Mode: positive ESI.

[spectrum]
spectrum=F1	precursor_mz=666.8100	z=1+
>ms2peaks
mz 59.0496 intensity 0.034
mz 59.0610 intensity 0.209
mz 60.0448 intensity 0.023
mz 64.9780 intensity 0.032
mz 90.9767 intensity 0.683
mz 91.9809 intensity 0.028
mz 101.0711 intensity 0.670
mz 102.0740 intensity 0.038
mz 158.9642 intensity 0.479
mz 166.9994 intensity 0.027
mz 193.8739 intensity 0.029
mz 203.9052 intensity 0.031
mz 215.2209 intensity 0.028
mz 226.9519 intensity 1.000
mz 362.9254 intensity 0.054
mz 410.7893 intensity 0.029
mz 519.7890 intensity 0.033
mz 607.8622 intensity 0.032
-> Likely inorganic or metal-containing ion. Estimated probability 0.80. Retention 7.1 min.

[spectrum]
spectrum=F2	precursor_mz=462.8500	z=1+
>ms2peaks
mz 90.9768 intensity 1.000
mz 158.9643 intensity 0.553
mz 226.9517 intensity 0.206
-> Likely salt cluster ion: C4H8O10Cl2Na6K+. Estimated probability 0.87. Retention 7.1 min.

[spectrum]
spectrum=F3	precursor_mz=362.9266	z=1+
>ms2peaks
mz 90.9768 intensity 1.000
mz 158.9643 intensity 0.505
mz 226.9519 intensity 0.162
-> Likely salt cluster ion: C5H5O10Na6+. Estimated probability 0.94. Retention 7.1 min.

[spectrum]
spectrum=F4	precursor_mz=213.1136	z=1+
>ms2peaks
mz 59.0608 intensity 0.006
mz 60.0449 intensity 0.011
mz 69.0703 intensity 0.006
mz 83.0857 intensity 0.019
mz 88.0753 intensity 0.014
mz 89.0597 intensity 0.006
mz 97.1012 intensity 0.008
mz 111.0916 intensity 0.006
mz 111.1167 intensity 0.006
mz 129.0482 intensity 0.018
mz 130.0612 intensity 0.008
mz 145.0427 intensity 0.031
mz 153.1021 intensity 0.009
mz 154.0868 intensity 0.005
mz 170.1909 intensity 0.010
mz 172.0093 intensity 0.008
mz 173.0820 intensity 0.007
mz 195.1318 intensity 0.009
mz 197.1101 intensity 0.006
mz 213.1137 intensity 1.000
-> Tentative composition C12H13N4+. Another ion of the same compound would help confirm this. Retention 7.1 min.

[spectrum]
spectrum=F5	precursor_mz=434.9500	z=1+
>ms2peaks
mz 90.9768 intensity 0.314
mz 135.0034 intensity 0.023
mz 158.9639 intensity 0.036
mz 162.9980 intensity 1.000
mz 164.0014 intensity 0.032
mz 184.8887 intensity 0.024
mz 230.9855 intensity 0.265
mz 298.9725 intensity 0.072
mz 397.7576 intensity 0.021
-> Likely inorganic or metal-containing ion. Estimated probability 0.80. Retention 7.1 min.

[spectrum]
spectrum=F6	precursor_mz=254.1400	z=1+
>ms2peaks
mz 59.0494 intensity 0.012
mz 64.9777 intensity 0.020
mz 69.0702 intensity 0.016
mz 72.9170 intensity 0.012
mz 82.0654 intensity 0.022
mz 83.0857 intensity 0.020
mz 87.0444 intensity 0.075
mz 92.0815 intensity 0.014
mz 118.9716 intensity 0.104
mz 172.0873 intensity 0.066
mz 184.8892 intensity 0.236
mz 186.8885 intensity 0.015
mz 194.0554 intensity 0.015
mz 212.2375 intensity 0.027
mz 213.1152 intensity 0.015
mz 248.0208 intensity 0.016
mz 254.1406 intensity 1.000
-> By mass alone: 87.0444 C4H7O2+, 83.0857 C6H11+, 82.0654 C5H8N+, 69.0702 C5H9+, 59.0494 C3H7O+. Retention 7.1 min.

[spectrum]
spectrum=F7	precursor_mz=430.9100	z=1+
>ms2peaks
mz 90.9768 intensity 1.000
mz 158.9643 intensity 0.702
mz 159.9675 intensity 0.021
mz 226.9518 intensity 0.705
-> Likely inorganic or metal-containing ion. Estimated probability 0.80. Retention 7.2 min.

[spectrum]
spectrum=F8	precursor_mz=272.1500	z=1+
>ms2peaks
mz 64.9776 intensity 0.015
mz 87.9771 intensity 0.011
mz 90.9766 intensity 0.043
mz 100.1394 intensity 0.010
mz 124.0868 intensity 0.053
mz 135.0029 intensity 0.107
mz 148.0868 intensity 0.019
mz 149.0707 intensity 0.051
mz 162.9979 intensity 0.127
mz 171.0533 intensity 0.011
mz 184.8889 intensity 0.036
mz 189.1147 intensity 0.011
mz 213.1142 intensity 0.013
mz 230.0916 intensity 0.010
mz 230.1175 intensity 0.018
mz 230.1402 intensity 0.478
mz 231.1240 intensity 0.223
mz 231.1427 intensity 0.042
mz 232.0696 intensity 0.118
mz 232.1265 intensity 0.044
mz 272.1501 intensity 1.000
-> Neutral losses: C2H2O to 230.1402. Ranked ion formulas (unconfirmed): C13H22NO5+, score 0.10. Retention 7.2 min.

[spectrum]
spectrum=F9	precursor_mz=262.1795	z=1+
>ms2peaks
mz 57.0705 intensity 0.055 (C4H9+)
mz 58.0657 intensity 0.268 (C3H8N+)
mz 59.0608 intensity 0.017
mz 64.9777 intensity 0.015
mz 83.9994 intensity 0.010
mz 90.9768 intensity 0.018
mz 125.8867 intensity 0.010
mz 135.8323 intensity 0.009
mz 149.0593 intensity 0.013 (C9H9O2+ (C7H15N lost))
mz 179.0933 intensity 0.015
mz 189.0910 intensity 0.060 (C12H13O2+ (C4H11N lost))
mz 194.0097 intensity 0.014
mz 206.1176 intensity 0.017 (C12H16NO2+ (C4H8 lost))
mz 245.1531 intensity 0.016 (C16H21O2+ (NH3 lost))
mz 262.1801 intensity 1.000 (C16H24NO2+ (precursor))
-> Tentative composition C16H24NO2+. Estimated probability 0.64. Retention 7.2 min.
Ranked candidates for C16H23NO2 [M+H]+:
- (2,2,6,6-tetramethylpiperidin-4-yl) benzoate, CC1(C)CC(OC(=O)c2ccccc2)CC(C)(C)N1 0.15
- other 0.85

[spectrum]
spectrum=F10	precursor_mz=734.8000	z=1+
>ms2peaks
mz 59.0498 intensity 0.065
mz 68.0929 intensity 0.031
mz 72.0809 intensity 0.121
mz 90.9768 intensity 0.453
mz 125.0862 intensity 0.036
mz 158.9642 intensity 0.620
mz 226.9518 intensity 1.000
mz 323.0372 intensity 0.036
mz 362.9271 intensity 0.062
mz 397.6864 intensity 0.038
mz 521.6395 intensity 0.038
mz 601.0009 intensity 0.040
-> By mass alone: 72.0809 C4H10N+, 59.0498 C3H7O+. Retention 7.2 min.

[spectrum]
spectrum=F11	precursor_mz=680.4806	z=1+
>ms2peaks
mz 57.0704 intensity 0.211 (C4H9+ (piece *C(C)(C)C))
mz 59.0496 intensity 0.061 (C3H7O+)
mz 64.9779 intensity 0.042
mz 90.9765 intensity 0.054
mz 108.1059 intensity 0.032
mz 135.0032 intensity 0.040
mz 226.9516 intensity 0.037
mz 278.2862 intensity 0.031
mz 324.3239 intensity 0.034
mz 327.0784 intensity 0.133 (C18H16O4P+)
mz 383.1419 intensity 0.333 (C22H24O4P+)
mz 384.1426 intensity 0.055
mz 401.4491 intensity 0.039
mz 439.2025 intensity 0.661 (C26H32O4P+)
mz 440.2053 intensity 0.155
mz 495.2661 intensity 1.000 (C30H40O4P+ (C12H27N lost))
mz 496.2694 intensity 0.264
mz 551.3287 intensity 0.385 (C34H48O4P+ (C8H19N lost))
mz 552.3317 intensity 0.133
mz 607.3948 intensity 0.318 (C38H56O4P+ (C4H11N lost))
mz 608.3978 intensity 0.158
mz 663.4499 intensity 0.219 (C42H64O4P+ (NH3 lost))
mz 664.4536 intensity 0.067
mz 670.0287 intensity 0.036
-> [M+NH4]+ of C42H63O4P, probably Tris(2,4-di-tert-butylphenyl)phosphate, CC(C)(C)c1ccc(OP(=O)(Oc2ccc(C(C)(C)C)cc2C(C)(C)C)Oc2ccc(C(C)(C)C)cc2C(C)(C)C)c(C(C)(C)C)c1. Class: Organic phosphoric acids and derivatives. Estimated probability 0.85. Retention 7.2 min.
Ranked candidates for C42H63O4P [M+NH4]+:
- Tris(2,4-di-tert-butylphenyl)phosphate, CC(C)(C)c1ccc(OP(=O)(Oc2ccc(C(C)(C)C)cc2C(C)(C)C)Oc2ccc(C(C)(C)C)cc2C(C)(C)C)c(C(C)(C)C)c1 0.85
- other 0.15

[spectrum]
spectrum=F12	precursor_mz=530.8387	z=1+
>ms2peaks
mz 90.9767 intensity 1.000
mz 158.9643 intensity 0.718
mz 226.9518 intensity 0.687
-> Likely salt cluster ion: C5H9O12Cl2Na7K+. Estimated probability 0.85. Retention 7.3 min.

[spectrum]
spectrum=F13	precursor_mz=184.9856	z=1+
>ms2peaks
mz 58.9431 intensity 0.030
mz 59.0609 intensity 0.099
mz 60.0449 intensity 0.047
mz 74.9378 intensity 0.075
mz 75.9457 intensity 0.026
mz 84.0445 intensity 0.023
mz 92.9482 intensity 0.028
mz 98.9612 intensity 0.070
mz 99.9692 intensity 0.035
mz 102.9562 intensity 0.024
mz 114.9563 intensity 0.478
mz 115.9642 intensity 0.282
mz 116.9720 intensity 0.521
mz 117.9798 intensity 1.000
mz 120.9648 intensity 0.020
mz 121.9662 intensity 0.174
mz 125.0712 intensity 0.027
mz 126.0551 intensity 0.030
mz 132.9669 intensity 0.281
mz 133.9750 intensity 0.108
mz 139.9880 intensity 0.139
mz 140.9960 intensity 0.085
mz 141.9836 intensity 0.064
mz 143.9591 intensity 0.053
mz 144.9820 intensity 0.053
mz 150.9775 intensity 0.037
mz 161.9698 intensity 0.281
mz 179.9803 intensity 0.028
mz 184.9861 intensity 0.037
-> Likely inorganic or metal-containing ion. Estimated probability 0.80. Retention 7.3 min.

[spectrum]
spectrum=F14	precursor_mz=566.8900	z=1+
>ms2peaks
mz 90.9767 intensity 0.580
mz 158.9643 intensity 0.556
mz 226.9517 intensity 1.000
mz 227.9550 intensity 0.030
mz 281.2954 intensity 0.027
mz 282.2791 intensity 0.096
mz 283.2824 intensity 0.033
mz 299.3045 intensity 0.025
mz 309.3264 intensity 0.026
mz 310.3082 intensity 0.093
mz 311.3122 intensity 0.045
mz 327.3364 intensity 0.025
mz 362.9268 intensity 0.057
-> Likely salt cluster ion: C8O8F12Na5+. Estimated probability 0.82. Retention 7.3 min.

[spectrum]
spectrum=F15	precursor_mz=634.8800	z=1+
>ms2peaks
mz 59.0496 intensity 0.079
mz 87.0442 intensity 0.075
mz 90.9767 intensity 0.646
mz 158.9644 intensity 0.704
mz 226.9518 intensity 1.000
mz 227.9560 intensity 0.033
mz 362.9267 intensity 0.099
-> Likely inorganic or metal-containing ion. Estimated probability 0.80. Retention 7.3 min.

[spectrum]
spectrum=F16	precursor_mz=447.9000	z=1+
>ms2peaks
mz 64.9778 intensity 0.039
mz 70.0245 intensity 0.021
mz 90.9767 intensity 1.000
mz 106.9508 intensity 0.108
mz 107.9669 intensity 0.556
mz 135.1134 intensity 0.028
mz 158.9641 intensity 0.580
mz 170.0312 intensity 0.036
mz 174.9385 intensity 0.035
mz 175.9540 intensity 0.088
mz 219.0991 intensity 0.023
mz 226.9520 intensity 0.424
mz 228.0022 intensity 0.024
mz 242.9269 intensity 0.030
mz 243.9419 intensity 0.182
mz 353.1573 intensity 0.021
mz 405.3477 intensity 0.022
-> Likely inorganic or metal-containing ion. Estimated probability 0.80. Retention 7.3 min.

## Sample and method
Acquired on: Q Exactive
Method: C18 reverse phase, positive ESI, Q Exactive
Run type: blank
